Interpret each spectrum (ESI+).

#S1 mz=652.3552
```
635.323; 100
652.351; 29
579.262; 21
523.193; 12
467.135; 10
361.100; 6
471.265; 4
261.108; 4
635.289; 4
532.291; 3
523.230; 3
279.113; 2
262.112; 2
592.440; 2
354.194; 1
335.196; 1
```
Ion formula probably C34H56NO7P2+. Confidence 0.57. Retention time: 230 s.
Peak assignments: m/z 652.351 C34H56NO7P2+ precursor; m/z 635.323 C34H53O7P2+; m/z 579.262 C30H45O7P2+

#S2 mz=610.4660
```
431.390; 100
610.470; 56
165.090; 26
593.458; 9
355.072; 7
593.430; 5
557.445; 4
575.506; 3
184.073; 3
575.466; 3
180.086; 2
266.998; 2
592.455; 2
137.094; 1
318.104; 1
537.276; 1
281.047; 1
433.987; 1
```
[M+NH4]+ of C35H60O7; a weak lead is Cc1c(C)c2c(c(C)c1OC1OC(CO)C(O)C(O)C1O)CCC(C)(CCCC(C)CCCC(C)CCCC(C)C)O2 or something close to it. Confidence 0.65. Retention time: 301 s.
Possible structures for C35H60O7 [M+NH4]+ (probability): Cc1c(C)c2c(c(C)c1OC1OC(CO)C(O)C(O)C1O)CCC(C)(CCCC(C)CCCC(C)CCCC(C)C)O2 0.65; Cc1c(C)c2c(c(C)c1OC1OC(C(O)CO)C(O)C1O)CCC(C)(CCCC(C)CCCC(C)CCCC(C)C)O2 0.05; none of these 0.30
Peak assignments: m/z 610.470 C35H64NO7+ precursor; m/z 557.445 C32H61O7+; m/z 431.390 C29H51O2+; m/z 165.090 C10H13O2+

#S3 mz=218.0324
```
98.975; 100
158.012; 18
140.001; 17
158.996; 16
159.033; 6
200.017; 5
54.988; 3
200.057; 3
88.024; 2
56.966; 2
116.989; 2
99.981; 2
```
Reads as calcium adduct ion (CaC6H12NO5+). Confidence 0.62. Retention time: 226 s.

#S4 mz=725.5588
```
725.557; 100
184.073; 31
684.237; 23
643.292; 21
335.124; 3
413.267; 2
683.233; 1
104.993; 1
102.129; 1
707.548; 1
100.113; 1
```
Likely formula C41H77N2O6P ([M+H]+, ion C41H78N2O6P+). Retention time: 299 s.

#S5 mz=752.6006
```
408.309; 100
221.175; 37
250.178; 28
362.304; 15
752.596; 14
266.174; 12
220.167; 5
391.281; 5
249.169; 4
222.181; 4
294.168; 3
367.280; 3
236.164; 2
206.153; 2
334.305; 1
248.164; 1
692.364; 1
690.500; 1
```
Formula candidates: C42H83NNaO8+, score 0.21. Retention time: 197 s.

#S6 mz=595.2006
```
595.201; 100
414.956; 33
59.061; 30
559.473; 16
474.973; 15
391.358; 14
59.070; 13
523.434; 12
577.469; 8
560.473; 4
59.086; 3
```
Fragments with one fitting formula: 59.086 C4H11+, 59.061 C2H7N2+. Retention time: 184 s.

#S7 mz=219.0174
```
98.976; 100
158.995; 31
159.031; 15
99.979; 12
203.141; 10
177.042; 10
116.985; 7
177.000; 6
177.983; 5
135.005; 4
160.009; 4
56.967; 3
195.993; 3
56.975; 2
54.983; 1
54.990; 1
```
Likely metal adduct ion. Confidence 0.66. Retention time: 226 s.

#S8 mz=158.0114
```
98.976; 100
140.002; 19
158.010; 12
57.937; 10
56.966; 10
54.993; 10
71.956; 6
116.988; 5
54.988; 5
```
Likely inorganic or metal-containing ion. Confidence 0.80. Retention time: 226 s.

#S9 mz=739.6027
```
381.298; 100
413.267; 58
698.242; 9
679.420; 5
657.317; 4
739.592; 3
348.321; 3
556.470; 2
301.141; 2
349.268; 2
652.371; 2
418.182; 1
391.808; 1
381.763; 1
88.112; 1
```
Ion formula probably C42H84NaO8+. Confidence 0.81. Retention time: 225 s.

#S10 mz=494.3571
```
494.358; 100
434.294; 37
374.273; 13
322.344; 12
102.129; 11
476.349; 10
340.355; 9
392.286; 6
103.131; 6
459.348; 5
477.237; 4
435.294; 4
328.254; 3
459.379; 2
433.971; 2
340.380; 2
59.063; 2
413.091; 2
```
Ion formula probably C25H53NO6P+. A better scan would help confirm this. Retention time: 233 s.

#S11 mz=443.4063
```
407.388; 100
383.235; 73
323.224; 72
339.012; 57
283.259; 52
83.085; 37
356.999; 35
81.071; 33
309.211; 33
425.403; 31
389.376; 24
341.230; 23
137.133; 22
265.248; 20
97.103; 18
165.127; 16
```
Neutral losses: 2 H2O to 407.388, 3 H2O to 389.376. Fragments with one fitting formula: 137.133 C10H17+, 83.085 C6H11+, 81.071 C6H9+. Retention time: 183 s.

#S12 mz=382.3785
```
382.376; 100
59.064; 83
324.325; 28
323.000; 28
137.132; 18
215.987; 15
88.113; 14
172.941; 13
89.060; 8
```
Fragments with one fitting formula: 89.060 C4H9O2+, 88.113 C5H14N+. Retention time: 270 s.

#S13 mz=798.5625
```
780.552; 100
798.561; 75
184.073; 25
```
Likely formula C44H80NO9P ([M+H]+, ion C44H81NO9P+). Likely class: Glycerophospholipids. Confidence 0.89. Retention time: 284 s.
Peak assignments: m/z 798.561 C44H81NO9P+ precursor; m/z 780.552 C44H79NO8P+; m/z 184.073 C5H15NO4P+

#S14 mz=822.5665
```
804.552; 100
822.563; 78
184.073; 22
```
Likely formula C46H80NO9P ([M+H]+, ion C46H81NO9P+). Likely class: Glycerophospholipids. Confidence 0.95. Retention time: 261 s.
Peak assignments: m/z 822.563 C46H81NO9P+ precursor; m/z 804.552 C46H79NO8P+; m/z 184.073 C5H15NO4P+

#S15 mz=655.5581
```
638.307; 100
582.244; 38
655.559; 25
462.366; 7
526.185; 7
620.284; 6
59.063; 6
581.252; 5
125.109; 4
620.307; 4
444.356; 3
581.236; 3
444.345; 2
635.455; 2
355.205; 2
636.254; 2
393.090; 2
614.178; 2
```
Ion formula probably C38H75N2O6+. Another ion of the same compound would help confirm this. Much of the strong signal is not assigned to this ion. Retention time: 181 s.

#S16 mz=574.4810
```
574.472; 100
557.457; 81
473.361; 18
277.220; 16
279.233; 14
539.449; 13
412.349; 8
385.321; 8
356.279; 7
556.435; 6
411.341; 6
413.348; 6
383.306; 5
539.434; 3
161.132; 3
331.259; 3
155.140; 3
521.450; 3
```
Neutral losses: NH3 to 557.457, H2O + NH3 to 539.449. Retention time: 214 s.

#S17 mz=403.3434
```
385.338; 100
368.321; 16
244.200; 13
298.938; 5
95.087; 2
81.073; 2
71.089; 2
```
Ion formula probably C23H47O5+. A better scan would help confirm this. Retention time: 211 s.

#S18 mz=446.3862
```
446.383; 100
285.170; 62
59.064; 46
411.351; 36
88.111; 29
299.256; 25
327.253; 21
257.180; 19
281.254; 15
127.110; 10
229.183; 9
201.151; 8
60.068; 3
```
Neutral losses: H2O + NH3 to 411.351. Fragments with one fitting formula: 88.111 C5H14N+. Retention time: 183 s.

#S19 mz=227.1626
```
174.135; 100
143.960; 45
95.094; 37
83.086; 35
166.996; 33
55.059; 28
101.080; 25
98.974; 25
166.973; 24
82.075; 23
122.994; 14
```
Ion formula probably C13H23O3+. Another ion of the same compound would help confirm this. Retention time: 200 s.

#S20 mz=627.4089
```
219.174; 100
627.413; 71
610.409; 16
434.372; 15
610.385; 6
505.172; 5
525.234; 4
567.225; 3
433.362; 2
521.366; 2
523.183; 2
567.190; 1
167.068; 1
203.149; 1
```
Formula candidates: C35H55N4O6+, score 0.15. Retention time: 189 s.

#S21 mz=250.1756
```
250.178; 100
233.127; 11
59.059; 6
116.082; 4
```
Ion formula probably C13H25NNaO2+. Another ion of the same compound would help confirm this. Retention time: 201 s.

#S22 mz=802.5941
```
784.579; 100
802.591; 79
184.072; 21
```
Ion formula probably C44H85NO9P+. A better scan would help confirm this. Retention time: 307 s.

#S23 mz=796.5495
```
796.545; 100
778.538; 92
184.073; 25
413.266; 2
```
Likely formula C44H78NO9P ([M+H]+, ion C44H79NO9P+). Confidence 0.76. Retention time: 246 s.
Peak assignments: m/z 796.545 C44H79NO9P+ precursor; m/z 778.538 C44H77NO8P+; m/z 184.073 C5H15NO4P+

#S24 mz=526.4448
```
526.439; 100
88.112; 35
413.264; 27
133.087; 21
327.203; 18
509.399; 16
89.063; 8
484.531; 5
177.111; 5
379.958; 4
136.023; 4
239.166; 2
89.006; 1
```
Fragments with one fitting formula: 133.087 C6H13O3+, 88.112 C5H14N+. Retention time: 245 s.

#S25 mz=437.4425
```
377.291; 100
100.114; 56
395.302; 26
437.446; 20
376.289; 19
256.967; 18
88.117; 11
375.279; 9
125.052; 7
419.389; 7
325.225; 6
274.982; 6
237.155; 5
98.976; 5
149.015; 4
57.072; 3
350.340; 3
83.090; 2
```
Likely formula C28H56N2O ([M+H]+, ion C28H57N2O+). Retention time: 273 s.

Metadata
Study design: Human vitreous was collected during surgery from patients with different eye diseases and profiled for amino acids and lipids. The design compares diagnosis groups: epiretinal membrane, proliferative diabetic retinopathy and retinal detachment. No treatments were applied.
This injection: run type: pooled QC; method: positive mode
Dataset: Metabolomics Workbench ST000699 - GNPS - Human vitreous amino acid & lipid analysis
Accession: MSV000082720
